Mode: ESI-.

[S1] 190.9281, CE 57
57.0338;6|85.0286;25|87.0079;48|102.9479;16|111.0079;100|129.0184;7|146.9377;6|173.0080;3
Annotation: Likely inorganic or metal-containing ion. A better scan would help confirm this. Estimated probability 0.78. The spectrum may be mixed. RT 3.6 min.

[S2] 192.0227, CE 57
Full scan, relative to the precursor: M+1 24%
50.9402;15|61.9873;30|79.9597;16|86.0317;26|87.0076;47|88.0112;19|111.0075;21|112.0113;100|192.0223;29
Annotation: Ion formula probably C6H7O7-. What was isolated is the M+1 isotope of that ion. RT 3.6 min.

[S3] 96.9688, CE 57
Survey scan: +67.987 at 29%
78.9582;100 (CClO2- loss of H2O)|96.9688;13 (CH2ClO3- precursor)
Annotation: Ion formula probably CH2ClO3-. A better scan would help confirm this. Estimated probability 0.79. RT 3.6 min.

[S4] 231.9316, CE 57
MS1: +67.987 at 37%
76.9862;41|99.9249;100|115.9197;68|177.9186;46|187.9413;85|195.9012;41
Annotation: Likely inorganic or metal-containing ion. Estimated probability 0.65. RT 3.6 min.

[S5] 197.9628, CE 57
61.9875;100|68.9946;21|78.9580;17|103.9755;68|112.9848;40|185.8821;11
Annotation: Likely salt cluster ion: C2NO5F3Na-. Estimated probability 0.97. RT 3.7 min.

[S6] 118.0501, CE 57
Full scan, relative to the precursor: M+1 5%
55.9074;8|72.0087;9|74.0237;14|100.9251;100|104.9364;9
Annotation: Composition C4H8NO3-; not identified further. A better scan would help confirm this. RT 3.7 min.

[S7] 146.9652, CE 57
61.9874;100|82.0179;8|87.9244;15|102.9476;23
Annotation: Likely inorganic or metal-containing ion. A better scan would help confirm this. Estimated probability 0.78. RT 3.7 min.

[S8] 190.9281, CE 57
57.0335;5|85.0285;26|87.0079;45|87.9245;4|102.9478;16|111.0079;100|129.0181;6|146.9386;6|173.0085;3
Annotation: Likely inorganic or metal-containing ion. A better scan would help confirm this. Estimated probability 0.78. The spectrum may be mixed. RT 3.7 min.

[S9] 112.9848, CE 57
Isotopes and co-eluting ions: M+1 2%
68.9949;100 (CF3- loss of CO2)|112.9848;3 (C2F3O2- precursor)
Annotation: Likely Trifluoroacetic acid, O=C(O)C(F)(F)F (C2HF3O2, [M-H]-). Class: Carboxylic acids and derivatives. A better scan would help confirm this. Estimated probability 0.77. RT 3.7 min.
Structure candidates for C2HF3O2 [M-H]-, most likely first: Trifluoroacetic acid, O=C(O)C(F)(F)F (77%) | none of these (23%)

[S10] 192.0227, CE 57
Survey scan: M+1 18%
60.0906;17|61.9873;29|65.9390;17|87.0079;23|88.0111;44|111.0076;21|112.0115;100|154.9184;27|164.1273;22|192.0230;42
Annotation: Ion formula probably C6H7O7-. What was isolated is the M+1 isotope of that ion. RT 3.7 min.

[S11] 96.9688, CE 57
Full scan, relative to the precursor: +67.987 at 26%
78.9581;100 (CClO2- loss of H2O)|96.9686;12 (CH2ClO3- precursor)
Annotation: Ion formula probably CH2ClO3-. Estimated probability 0.81. RT 3.7 min.

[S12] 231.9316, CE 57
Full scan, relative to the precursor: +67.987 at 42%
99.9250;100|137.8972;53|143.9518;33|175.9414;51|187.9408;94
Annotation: Likely inorganic or metal-containing ion. Estimated probability 0.65. RT 3.7 min.

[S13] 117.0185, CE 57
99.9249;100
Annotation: Composition C4H5O4-; not identified further. The spectrum may be mixed. RT 3.7 min.

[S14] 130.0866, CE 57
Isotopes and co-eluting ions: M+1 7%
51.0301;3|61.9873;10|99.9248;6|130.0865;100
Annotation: Ion formula probably C6H12NO2-. RT 3.7 min.

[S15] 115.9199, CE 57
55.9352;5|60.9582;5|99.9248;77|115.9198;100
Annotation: Likely inorganic or metal-containing ion. A better scan would help confirm this. Estimated probability 0.78. The spectrum may be mixed. RT 3.7 min.

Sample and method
Acquired on: Thermo Q Exactive HF hybrid Orbitrap
Preparation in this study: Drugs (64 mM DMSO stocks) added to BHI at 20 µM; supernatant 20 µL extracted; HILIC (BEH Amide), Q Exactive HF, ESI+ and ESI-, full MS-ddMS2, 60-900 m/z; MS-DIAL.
Run type: medium control
Dose: 20 µM
Medium: Brain Heart Infusion
Material: bacterial growth medium
Treatment: Clotrimazole
Title: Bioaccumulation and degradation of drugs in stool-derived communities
